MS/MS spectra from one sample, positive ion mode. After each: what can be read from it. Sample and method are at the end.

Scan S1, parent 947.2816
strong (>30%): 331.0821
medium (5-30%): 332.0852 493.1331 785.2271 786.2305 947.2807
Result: Tentatively Malvidin-3-(p-coumaroyl)-rutinoside-5-glucoside, COc1cc(-c2[o+]c3cc(O)cc(OC4OC(CO)C(O)C(O)C4O)c3cc2OC2OC(COC3OC(C)C(OC(=O)C=Cc4ccc(O)cc4)C(O)C3O)C(O)C(O)C2O)cc(OC)c1O or a related isomer (C44H51O23, [M]+). Likely class: Flavonoids. Elutes at 295 s.
Peak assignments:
  331.0821: C17H15O7+
  493.1331: C23H25O12+
  785.2271: C38H41O18+
  947.2807: precursor
Chance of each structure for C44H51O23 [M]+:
  52% Malvidin-3-(p-coumaroyl)-rutinoside-5-glucoside, COc1cc(-c2[o+]c3cc(O)cc(OC4OC(CO)C(O)C(O)C4O)c3cc2OC2OC(COC3OC(C)C(OC(=O)C=Cc4ccc(O)cc4)C(O)C3O)C(O)C(O)C2O)cc(OC)c1O
  4% COc1cc(-c2[o+]c3cc(O)cc(OC4OC(CO)C(O)C(O)C4O)c3cc2OC2OC(COC3OC(C)C(O)C(O)C3O)C(O)C(OC(=O)C=Cc3ccc(O)cc3)C2O)cc(OC)c1O
  44% not listed

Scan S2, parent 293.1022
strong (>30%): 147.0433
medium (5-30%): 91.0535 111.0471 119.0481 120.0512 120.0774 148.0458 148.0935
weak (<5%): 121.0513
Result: C15H17O6+; most likely C15H16O6 as [M+H]+. No structure assigned. This scan alone may not settle the call. Elutes at 297 s.
Peak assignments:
  91.0535: C7H7+
  119.0481: C8H7O+
  147.0433: C9H7O2+

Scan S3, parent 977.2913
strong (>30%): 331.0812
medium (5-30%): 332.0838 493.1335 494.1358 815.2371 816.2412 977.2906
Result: Tentatively COc1cc(C=CC(=O)OC2C(C)OC(OCC3OC(Oc4cc5c(OC6OC(CO)C(O)C(O)C6O)cc(O)cc5[o+]c4-c4cc(OC)c(O)c(OC)c4)C(O)C(O)C3O)C(O)C2O)ccc1O or a related isomer (C45H53O24, [M]+). Likely class: Flavonoids. Elutes at 299 s.
Peak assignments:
  331.0812: C17H15O7+
  493.1335: C23H25O12+
  815.2371: C39H43O19+
  977.2906: precursor

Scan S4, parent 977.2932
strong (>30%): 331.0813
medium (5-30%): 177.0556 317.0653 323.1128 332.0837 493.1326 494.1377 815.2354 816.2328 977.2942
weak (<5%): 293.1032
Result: Tentatively COc1cc(C=CC(=O)OC2C(C)OC(OCC3OC(Oc4cc5c(OC6OC(CO)C(O)C(O)C6O)cc(O)cc5[o+]c4-c4cc(OC)c(O)c(OC)c4)C(O)C(O)C3O)C(O)C2O)ccc1O or a related isomer (C45H53O24, [M]+). Likely class: Flavonoids. Elutes at 301 s.
Peak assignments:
  177.0556: C10H9O3+
  293.1032: C15H17O6+
  317.0653: C16H13O7+
  323.1128: C16H19O7+
  331.0813: C17H15O7+
  493.1326: C23H25O12+
  815.2354: C39H43O19+
  977.2942: precursor

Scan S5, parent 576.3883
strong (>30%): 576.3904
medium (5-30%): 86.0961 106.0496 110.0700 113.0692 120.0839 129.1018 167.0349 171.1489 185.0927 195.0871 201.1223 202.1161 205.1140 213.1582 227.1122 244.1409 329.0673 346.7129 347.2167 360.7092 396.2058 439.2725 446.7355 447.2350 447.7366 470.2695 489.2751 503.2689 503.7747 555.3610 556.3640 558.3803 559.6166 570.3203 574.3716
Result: Small ions: 106.0496 C3H8NO3+, 86.0961 C5H12N+. Commonly read as 86.0961 (leucine or isoleucine immonium), though other structures fit. Elutes at 307 s.

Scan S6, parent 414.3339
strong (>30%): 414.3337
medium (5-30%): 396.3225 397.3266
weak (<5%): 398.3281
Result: Ion formula C27H44NO2+; adduct and structure open. This scan alone may not settle the call. Elutes at 310 s.
Peak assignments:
  396.3225: C27H42NO+ (loss of H2O)
  414.3337: precursor
Chance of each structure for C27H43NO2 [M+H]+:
  12% Ebeiedinone, CC1CCC2C(C)C3CCC4C(CC5C4CC(=O)C4CC(O)CCC45C)C3CN2C1
  88% not listed

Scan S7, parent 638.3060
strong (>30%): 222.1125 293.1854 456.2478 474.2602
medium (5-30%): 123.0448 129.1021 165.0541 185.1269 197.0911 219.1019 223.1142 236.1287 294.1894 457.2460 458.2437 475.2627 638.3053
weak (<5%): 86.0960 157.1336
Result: [M+H]+ of C34H43N3O9; best candidate, uncertain: O=C(CCc1ccc(O)c(O)c1)NCCCCN(CCCNC(=O)CCc1ccc(O)c(O)c1)C(=O)CCc1ccc(O)c(O)c1. Likely class: Phenols. Elutes at 314 s.
Peak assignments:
  86.0960: C5H12N+
  123.0448: C7H7O2+
  129.1021: C6H13N2O+
  157.1336: C8H17N2O+
  165.0541: C9H9O3+
  185.1269: C9H17N2O2+
  197.0911: C9H13N2O3+
  219.1019: C13H15O3+
  222.1125: C12H16NO3+
  236.1287: C13H18NO3+
  293.1854: C16H25N2O3+
  456.2478: C25H34N3O5+
  458.2437: C28H32N3O3+
  638.3053: precursor
Chance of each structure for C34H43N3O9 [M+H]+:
  57% O=C(CCc1ccc(O)c(O)c1)NCCCCN(CCCNC(=O)CCc1ccc(O)c(O)c1)C(=O)CCc1ccc(O)c(O)c1
  43% not listed

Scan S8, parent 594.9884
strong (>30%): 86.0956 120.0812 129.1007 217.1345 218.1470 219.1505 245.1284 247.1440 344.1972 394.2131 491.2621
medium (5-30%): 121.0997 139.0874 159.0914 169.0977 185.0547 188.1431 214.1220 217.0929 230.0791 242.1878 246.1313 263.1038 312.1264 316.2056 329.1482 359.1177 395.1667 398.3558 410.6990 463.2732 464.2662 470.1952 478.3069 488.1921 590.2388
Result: Small ions: 139.0874 C7H11N2O+, 120.0812 C8H10N+, 86.0956 C5H12N+. Commonly read as 120.0812 (phenylalanine immonium), 86.0956 (leucine or isoleucine immonium), though other structures fit. Elutes at 350 s.

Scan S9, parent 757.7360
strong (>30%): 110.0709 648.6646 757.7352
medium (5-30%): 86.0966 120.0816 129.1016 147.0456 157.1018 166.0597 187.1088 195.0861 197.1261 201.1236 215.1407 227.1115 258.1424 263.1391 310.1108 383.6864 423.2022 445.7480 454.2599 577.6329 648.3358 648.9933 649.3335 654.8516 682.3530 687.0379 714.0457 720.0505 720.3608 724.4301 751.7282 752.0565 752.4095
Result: Small ions: 157.1018 C12H13+, 120.0816 C8H10N+, 86.0966 C5H12N+. Commonly read as 120.0816 (phenylalanine immonium), 86.0966 (leucine or isoleucine immonium), though other structures fit. Elutes at 352 s.

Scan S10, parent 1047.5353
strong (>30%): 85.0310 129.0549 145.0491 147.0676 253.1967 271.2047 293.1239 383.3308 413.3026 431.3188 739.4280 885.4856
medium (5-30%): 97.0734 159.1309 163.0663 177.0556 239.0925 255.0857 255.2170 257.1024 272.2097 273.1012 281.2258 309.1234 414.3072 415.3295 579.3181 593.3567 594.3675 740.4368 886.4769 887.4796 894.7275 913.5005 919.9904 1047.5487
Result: C51H83O22+; most likely C51H84O23 as [M+H-H2O]+. No structure assigned. Likely class: Steroids and steroid derivatives. Elutes at 357 s.
Peak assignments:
  129.0549: C6H9O3+
  145.0491: C6H9O4+
  177.0556: C10H9O3+
  239.0925: C12H15O5+
  253.1967: C19H25+
  255.0857: C12H15O6+
  257.1024: C12H17O6+
  271.2047: C19H27O+
  281.2258: C21H29+
  293.1239: C12H21O8+
  383.3308: C27H43O+
  413.3026: C27H41O3+
  593.3567: C29H53O12+
  885.4856: C45H73O17+
Chance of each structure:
  7% CC1OC(OC2C(CO)OC(OC3CCC4(C)C(=CCC5C4CCC4(C)C5CC5OC6(CCC(COC7OC(CO)C(O)C(O)C7O)CO6)C(C)C54)C3)C(OC3OC(C)C(O)C(O)C3O)C2O)C(O)C(O)C1O as [M+H]+
  4% CC1OC(OC2C(CO)OC(OC3CCC4(C)C(=CCC5C4CCC4(C)C5CC5OC(O)(CCC(CO)COC6OC(CO)C(O)C(O)C6O)C(C)C54)C3)C(OC3OC(C)C(O)C(O)C3O)C2O)C(O)C(O)C1O as [M+H-H2O]+
  3% CC1=C(CCC(CO)COC2OC(CO)C(O)C(O)C2O)OC2CC3C4CC=C5CC(OC6OC(CO)C(OC7OC(C)C(O)C(O)C7O)C(O)C6OC6OC(C)C(O)C(O)C6O)CCC5(C)C4CCC3(C)C12 as [M+H]+
  86% not listed

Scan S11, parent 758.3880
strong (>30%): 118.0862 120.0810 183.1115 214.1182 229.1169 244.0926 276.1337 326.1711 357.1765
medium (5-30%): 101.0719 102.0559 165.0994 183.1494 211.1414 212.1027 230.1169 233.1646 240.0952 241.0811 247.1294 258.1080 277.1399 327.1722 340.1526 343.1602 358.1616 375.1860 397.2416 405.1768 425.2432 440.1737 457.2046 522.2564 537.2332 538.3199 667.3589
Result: Small ions: 120.0810 C8H10N+, 118.0862 C5H12NO2+, 102.0559 C4H8NO2+, 101.0719 C4H9N2O+. Commonly read as 120.0810 (phenylalanine immonium), though other structures fit. Elutes at 385 s.

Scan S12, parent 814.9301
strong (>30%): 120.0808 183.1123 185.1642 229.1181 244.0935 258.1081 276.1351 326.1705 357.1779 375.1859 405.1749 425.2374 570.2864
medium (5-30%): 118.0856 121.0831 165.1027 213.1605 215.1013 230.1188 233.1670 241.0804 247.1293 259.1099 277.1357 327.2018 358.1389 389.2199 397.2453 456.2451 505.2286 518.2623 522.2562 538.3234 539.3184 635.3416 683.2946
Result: Small ions: 120.0808 C8H10N+, 118.0856 C5H12NO2+. Commonly read as 120.0808 (phenylalanine immonium), though other structures fit. Elutes at 390 s.

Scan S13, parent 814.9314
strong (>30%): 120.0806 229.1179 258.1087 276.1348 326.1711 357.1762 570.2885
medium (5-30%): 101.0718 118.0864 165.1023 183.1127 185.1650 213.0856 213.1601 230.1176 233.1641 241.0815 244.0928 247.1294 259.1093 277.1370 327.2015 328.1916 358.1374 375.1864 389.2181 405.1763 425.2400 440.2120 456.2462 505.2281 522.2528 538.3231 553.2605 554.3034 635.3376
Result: Small ions: 120.0806 C8H10N+, 118.0864 C5H12NO2+, 101.0718 C4H9N2O+. Commonly read as 120.0806 (phenylalanine immonium), though other structures fit. Elutes at 392 s.

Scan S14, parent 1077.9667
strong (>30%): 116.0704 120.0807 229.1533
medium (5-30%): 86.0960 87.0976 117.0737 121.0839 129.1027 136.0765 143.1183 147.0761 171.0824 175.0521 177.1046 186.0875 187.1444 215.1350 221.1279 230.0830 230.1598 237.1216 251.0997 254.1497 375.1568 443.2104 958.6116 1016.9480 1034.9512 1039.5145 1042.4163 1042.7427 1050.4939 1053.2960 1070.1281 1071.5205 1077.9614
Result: Small ions: 136.0765 C8H10NO+, 120.0807 C8H10N+, 116.0704 C5H10NO2+, 86.0960 C5H12N+. Commonly read as 136.0765 (tyrosine immonium), 120.0807 (phenylalanine immonium), 86.0960 (leucine or isoleucine immonium), though other structures fit. Elutes at 398 s.

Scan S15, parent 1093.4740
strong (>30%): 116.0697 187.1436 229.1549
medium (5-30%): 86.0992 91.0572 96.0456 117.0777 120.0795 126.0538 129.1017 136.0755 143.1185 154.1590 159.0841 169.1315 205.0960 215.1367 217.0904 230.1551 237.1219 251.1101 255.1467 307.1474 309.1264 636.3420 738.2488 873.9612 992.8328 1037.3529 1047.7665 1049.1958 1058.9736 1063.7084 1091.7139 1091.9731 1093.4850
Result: Small ions: 154.1590 C10H20N+, 143.1185 C7H15N2O+, 116.0697 C5H10NO2+. Elutes at 399 s.

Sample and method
Species: Solanum tuberosum
Mass spectrometer: maXis Impact
Run details: flesh color: Purple; treatment: Microwaved; method: C18 reversed-phase, positive polarity, maXis Impact; strain: Purple Majesty; material: potato tuber
Project: Potato Metabolites - C18-LC-MS/MS - Positive Polarity
Keywords: Potato metabolites
